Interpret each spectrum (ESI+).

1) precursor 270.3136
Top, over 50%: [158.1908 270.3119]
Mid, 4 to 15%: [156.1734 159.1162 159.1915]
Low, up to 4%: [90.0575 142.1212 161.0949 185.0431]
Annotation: Candidate ion formulas, none certain: C18H40N+ 0.65. If C18H40N+: main product ions: 158.1908 C10H24N+, 156.1734 C10H22N+. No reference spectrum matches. Eluted at 6.7 min.

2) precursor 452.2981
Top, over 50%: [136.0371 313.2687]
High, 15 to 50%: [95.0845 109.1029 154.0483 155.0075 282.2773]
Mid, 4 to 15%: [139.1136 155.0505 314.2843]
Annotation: Tentative composition C25H42NO6+. Eluted at 6.6 min.
Peak formulas, by exact mass: 95.0845 C7H11+ | 154.0483 C7H8NO3+ | 282.2773 C18H36NO+ | 314.2843 C22H36N+

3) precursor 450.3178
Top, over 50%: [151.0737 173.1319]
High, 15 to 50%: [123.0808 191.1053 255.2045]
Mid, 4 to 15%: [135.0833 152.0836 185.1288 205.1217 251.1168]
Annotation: Tentative composition C26H44NO5+. Eluted at 7.5 min.
Peak formulas, by exact mass: 123.0808 C8H11O+ | 151.0737 C9H11O2+ | 152.0836 C9H12O2+• | 173.1319 C13H17+ | 191.1053 C12H15O2+ | 205.1217 C13H17O2+

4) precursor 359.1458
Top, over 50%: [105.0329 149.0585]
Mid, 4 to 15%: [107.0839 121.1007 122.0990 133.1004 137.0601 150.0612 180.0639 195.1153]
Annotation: [M+H]+ of C20H22O6, probably Triethylene glycol dibenzoate, O=C(OCCOCCOCCOC(=O)c1ccccc1)c1ccccc1. Eluted at 6.4 min.
Candidates for C20H22O6 [M+H]+, with the chance of each: Triethylene glycol dibenzoate, O=C(OCCOCCOCCOC(=O)c1ccccc1)c1ccccc1 0.87 | something else 0.13
Peak formulas, by exact mass: 105.0329 C7H5O+ benzoyl | 107.0839 C8H11+ | 121.1007 C9H13+ | 133.1004 C10H13+ | 137.0601 C8H9O2+ (piece *COC(=O)c1ccccc1) | 149.0585 C9H9O2+ (piece *CCOC(=O)c1ccccc1) | 195.1153 C15H15+

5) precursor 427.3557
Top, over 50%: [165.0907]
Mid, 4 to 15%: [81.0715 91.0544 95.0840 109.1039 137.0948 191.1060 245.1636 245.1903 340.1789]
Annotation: C29H47O2+; most likely C29H46O2 as [M+H]+. No structure assigned. Eluted at 7.6 min.
Peak formulas, by exact mass: 91.0544 C7H7+ | 95.0840 C7H11+ | 137.0948 C9H13O+ | 165.0907 C10H13O2+ | 191.1060 C12H15O2+ | 245.1903 C17H25O+

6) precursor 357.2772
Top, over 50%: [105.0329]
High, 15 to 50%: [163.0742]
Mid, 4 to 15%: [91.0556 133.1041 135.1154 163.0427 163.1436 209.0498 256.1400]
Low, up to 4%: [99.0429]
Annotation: Tentative composition C24H37O2+. Eluted at 7.1 min.
Peak formulas, by exact mass: 105.0329 C7H5O+ | 135.1154 C10H15+ | 163.0742 C10H11O2+

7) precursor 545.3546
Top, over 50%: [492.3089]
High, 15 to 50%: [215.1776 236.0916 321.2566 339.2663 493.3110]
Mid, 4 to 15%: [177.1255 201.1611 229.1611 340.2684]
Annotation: C31H49N2O6+; most likely C31H45NO6 as [M+NH4]+. No structure assigned. Likely class: Steroids and steroid derivatives. Eluted at 6.4 min.
Candidates for C31H45NO6 [M+NH4]+, with the chance of each: CC(CCC(=O)Nc1ccc(O)c(C(=O)O)c1)C1CCC2C3C(O)CC4CC(O)CCC4(C)C3CCC12C 0.39 | something else 0.61
Peak formulas, by exact mass: 177.1255 C12H17O+ | 215.1776 C16H23+ | 236.0916 C12H14NO4+ | 321.2566 C24H33+ | 339.2663 C24H35O+ | 492.3089 C31H42NO4+ loss of 2 H2O + NH3

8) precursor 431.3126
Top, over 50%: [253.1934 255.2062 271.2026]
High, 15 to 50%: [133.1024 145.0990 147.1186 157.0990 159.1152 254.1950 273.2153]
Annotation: No formula scored well. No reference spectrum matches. Eluted at 7.0 min.

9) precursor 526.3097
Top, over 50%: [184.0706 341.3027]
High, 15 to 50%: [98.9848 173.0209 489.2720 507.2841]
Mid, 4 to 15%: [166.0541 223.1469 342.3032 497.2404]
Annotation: Tentative composition C24H49NO9P+. Eluted at 7.2 min.

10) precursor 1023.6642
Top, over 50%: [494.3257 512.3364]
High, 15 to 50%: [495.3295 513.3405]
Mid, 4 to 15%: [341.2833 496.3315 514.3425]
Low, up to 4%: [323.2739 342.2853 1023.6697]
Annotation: Tentative composition C62H91N2O10+. Eluted at 7.4 min.
Peak formulas, by exact mass: 341.2833 C24H37O+ | 494.3257 C31H44NO4+ | 512.3364 C31H46NO5+ | 1023.6697 C62H91N2O10+ (precursor)

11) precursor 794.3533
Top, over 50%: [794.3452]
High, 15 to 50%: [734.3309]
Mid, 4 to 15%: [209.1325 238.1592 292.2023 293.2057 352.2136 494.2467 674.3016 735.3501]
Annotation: Neutral losses: C2H4O2 to 734.3309. No formula scored well. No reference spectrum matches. Eluted at 6.4 min.

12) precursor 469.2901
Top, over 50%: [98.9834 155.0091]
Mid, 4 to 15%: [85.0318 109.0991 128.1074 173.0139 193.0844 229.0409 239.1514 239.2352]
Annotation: Tentatively the lipid LPG O-16:1 (C22H45O8P, [M+H]+). Eluted at 7.1 min.
Peak formulas, by exact mass: 98.9834 H4O4P+ | 155.0091 C3H8O5P+ | 193.0844 C11H13O3+ | 239.2352 C16H31O+

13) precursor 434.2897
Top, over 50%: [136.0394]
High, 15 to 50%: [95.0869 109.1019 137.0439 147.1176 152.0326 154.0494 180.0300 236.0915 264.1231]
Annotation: Tentative composition C25H40NO5+. Eluted at 7.1 min.
Peak formulas, by exact mass: 109.1019 C8H13+ | 152.0326 C7H6NO3+ | 154.0494 C7H8NO3+ | 236.0915 C12H14NO4+ | 264.1231 C14H18NO4+

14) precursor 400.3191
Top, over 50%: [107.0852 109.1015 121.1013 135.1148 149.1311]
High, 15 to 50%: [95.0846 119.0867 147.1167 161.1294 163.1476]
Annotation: Ion formula C26H42NO2+; adduct and structure open. This ion alone may not settle the call. Eluted at 7.3 min.
Peak formulas, by exact mass: 95.0846 C7H11+ | 107.0852 C8H11+ | 109.1015 C8H13+ | 121.1013 C9H13+ | 147.1167 C11H15+ | 149.1311 C11H17+ | 163.1476 C12H19+

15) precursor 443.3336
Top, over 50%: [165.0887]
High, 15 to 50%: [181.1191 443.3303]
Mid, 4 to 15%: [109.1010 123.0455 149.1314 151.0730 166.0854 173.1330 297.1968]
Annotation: Low-mass fragments fit 149.1314 C11H17+, 109.1010 C8H13+. No formula scored well. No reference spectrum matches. Eluted at 7.6 min.

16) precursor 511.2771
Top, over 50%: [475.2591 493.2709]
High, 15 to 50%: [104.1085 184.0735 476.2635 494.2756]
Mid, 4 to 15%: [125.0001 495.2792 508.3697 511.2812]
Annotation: Neutral losses: 2 H2O to 475.2591. Candidate ion formulas, none certain: C29H39N2O6+ 0.10. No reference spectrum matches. Eluted at 7.0 min.

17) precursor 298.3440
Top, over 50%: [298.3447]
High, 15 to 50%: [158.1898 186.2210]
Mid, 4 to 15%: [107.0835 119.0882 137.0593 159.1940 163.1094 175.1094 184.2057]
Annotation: Ion formula C20H44N+; adduct and structure open. Likely class: Organonitrogen compounds. A better scan would help confirm this. Eluted at 7.4 min.
Peak formulas, by exact mass: 158.1898 C10H24N+ | 184.2057 C12H26N+ | 186.2210 C12H28N+ | 298.3447 C20H44N+ (precursor)

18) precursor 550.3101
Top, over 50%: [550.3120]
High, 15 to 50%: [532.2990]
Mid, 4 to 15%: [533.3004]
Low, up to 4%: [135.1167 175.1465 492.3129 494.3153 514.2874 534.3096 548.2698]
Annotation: Tentative composition C31H45NNaO6+. Eluted at 6.5 min.
Peak formulas, by exact mass: 135.1167 C10H15+ | 175.1465 C13H19+ | 532.2990 C31H43NNaO5+ loss of H2O | 550.3120 C31H45NNaO6+ (precursor)

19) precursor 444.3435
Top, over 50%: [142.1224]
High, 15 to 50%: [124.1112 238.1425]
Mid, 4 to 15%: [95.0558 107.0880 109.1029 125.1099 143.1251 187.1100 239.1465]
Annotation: Tentative composition C28H46NO3+. Eluted at 6.5 min.
Peak formulas, by exact mass: 124.1112 C8H14N+ | 142.1224 C8H16NO+ | 187.1100 C13H15O+ | 238.1425 C13H20NO3+

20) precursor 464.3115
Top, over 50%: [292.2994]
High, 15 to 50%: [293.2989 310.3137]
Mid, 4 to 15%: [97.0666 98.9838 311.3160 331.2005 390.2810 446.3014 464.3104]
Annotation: Tentatively the lipid LPE O-18:2 (C23H46NO6P, [M+H]+). A better scan would help confirm this. Eluted at 7.0 min.
Peak formulas, by exact mass: 98.9838 H4O4P+ | 292.2994 C20H38N+ | 331.2005 C17H32O4P+ | 446.3014 C23H45NO5P+ loss of H2O | 464.3104 C23H47NO6P+ (precursor)

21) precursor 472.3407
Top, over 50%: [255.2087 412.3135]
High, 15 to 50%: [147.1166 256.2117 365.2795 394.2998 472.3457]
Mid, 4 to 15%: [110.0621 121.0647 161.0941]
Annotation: Tentative composition C29H46NO4+. Eluted at 6.8 min.

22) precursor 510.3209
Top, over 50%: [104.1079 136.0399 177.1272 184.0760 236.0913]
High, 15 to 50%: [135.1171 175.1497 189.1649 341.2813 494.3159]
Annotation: Low-mass fragments fit 135.1171 C10H15+. No formula scored well. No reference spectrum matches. Eluted at 7.1 min.

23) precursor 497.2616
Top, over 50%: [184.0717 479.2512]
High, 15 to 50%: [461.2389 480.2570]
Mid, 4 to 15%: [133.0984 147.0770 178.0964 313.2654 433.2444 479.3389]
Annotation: Neutral losses: H2O to 479.2512, 2 H2O to 461.2389. No formula scored well. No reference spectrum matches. Eluted at 6.6 min.

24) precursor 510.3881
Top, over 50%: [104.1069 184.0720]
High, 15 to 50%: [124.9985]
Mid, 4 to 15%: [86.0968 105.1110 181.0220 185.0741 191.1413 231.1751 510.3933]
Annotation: Likely the lipid LPC O-18:0 (C26H56NO6P, [M+H]+). Eluted at 7.6 min.
Peak formulas, by exact mass: 86.0968 C5H12N+ | 104.1069 C5H14NO+ | 124.9985 C2H6O4P+ | 184.0720 C5H15NO4P+ | 191.1413 C13H19O+ | 231.1751 C16H23O+ | 510.3933 C26H57NO6P+ (precursor)

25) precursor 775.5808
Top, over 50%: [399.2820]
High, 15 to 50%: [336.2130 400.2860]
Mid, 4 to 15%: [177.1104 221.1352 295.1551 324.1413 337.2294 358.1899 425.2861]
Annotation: Ion formula C48H80NaO6+; adduct and structure open. This ion alone may not settle the call. Some main peaks are unassigned, so the spectrum may be mixed. Eluted at 7.3 min.

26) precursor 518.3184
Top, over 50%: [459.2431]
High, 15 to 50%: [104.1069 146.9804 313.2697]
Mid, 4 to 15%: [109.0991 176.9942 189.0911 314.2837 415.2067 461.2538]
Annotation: Tentatively the lipid LPC 16:0 (C24H50NO7P, [M+Na]+). Eluted at 6.7 min.
Peak formulas, by exact mass: 104.1069 C5H14NO+ | 146.9804 C2H5NaO4P+ | 189.0911 C12H13O2+ | 314.2837 C22H36N+ | 459.2431 C21H41NaO7P+ loss of C3H9N

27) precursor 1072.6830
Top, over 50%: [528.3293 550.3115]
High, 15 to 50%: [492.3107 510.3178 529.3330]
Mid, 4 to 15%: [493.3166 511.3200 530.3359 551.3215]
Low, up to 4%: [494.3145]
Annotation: Tentative composition C62H94N3O12+. This ion alone may not settle the call. Some main peaks are unassigned, so the spectrum may be mixed. Eluted at 6.5 min.

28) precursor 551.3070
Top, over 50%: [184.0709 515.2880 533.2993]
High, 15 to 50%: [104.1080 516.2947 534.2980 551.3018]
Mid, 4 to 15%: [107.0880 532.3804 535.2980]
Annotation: Neutral losses: H2O to 533.2993, 2 H2O to 515.2880. Candidate ion formulas, none certain: C32H43N2O6+ 0.47; C30H44N2NaO6+ 0.27. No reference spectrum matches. Eluted at 7.5 min.

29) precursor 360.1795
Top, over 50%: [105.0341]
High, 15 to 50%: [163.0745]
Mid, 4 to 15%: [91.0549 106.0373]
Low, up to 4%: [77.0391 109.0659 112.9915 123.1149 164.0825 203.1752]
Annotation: Tentative composition C20H26NO5+. Eluted at 7.1 min.
Candidates for C20H22O5 [M+NH4]+, with the chance of each: Di(propylene glycol) dibenzoate, CC(COCC(C)OC(=O)c1ccccc1)OC(=O)c1ccccc1 0.29 | 2-(2-benzoyloxypropoxy)propyl benzoate, CC(COC(=O)c1ccccc1)OCC(C)OC(=O)c1ccccc1 0.19 | 2-(1-benzoyloxypropan-2-yloxy)propyl benzoate, CC(COC(=O)c1ccccc1)OC(C)COC(=O)c1ccccc1 0.06 | 3-(3-benzoyloxypropoxy)propyl benzoate, O=C(OCCCOCCCOC(=O)c1ccccc1)c1ccccc1 0.04 | something else 0.42
Peak formulas, by exact mass: 91.0549 C7H7+ | 105.0341 C7H5O+ | 163.0745 C10H11O2+

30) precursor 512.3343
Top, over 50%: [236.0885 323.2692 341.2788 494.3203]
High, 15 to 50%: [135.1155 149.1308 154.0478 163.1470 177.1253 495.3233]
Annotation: No formula scored well. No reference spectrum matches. Eluted at 7.4 min.

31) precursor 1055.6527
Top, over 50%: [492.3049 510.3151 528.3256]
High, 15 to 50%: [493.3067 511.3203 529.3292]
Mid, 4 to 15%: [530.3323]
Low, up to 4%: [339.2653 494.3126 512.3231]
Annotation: Tentative composition C62H91N2O12+. Eluted at 6.4 min.
Candidates for C31H45NO6 [2M+H]+, with the chance of each: CC(CCC(=O)Nc1ccc(O)c(C(=O)O)c1)C1CCC2C3C(O)CC4CC(O)CCC4(C)C3CCC12C 0.12 | CC(CCC(=O)Nc1ccc(O)c(C(=O)O)c1)C1CCC2C3CCC4CC(O)CCC4(C)C3CC(O)C12C (in silico) 0.10 | CC(C(CC(=O)O)OC(=O)c1cc(N)ccc1O)C1CCC2C3C(O)CC4CCCCC4(C)C3CCC12C 0.04 | something else 0.74
Peak formulas, by exact mass: 510.3151 C38H40N+

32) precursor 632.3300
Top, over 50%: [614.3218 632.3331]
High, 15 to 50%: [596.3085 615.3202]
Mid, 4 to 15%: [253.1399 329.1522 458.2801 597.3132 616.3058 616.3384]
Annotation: Tentative composition C36H46N3O7+. Eluted at 7.5 min.
Peak formulas, by exact mass: 253.1399 C9H21N2O6+ | 329.1522 C23H21O2+ | 596.3085 C36H42N3O5+ loss of 2 H2O | 597.3132 C36H43N3O5+• | 614.3218 C36H44N3O6+ loss of H2O | 632.3331 C36H46N3O7+ (precursor)

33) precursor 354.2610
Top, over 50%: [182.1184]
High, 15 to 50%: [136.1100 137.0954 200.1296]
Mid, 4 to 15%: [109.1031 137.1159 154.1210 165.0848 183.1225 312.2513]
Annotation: Ion formula C20H36NO4+; adduct and structure open. A better scan would help confirm this. Eluted at 6.9 min.

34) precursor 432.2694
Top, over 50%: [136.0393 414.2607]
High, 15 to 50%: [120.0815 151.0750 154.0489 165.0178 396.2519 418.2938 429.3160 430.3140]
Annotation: Neutral losses: H2O to 414.2607. Low-mass fragments fit 120.0815 C8H10N+. Possible markers: 120.0815 (phenylalanine immonium). No formula scored well. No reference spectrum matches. Eluted at 7.6 min.

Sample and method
MS platform: maXis
Study design: Fecal sample LC-MS/MS data from patients with varying inflammatory bowel disease severity.
Run type: blank
Title: IBD Severity
